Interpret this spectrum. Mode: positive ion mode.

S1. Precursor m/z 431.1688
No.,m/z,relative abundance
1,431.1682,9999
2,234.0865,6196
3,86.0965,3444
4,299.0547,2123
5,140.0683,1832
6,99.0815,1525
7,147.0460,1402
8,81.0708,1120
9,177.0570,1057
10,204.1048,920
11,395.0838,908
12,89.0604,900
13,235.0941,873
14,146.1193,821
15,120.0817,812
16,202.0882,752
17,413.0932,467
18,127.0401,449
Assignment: Small ions: 120.0817 C8H10N+, 99.0815 C6H11O+, 89.0604 C4H9O2+, 86.0965 C5H12N+, 81.0708 C6H9+. Possible markers: 86.0965 (leucine or isoleucine immonium). It comes off at 166 s.

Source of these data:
Sample origin: Zea mays
MS platform: Q-Exactive
Preparation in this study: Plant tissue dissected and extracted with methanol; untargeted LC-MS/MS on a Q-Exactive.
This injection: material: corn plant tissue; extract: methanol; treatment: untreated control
Title: Corn-Bacillus Interaction V
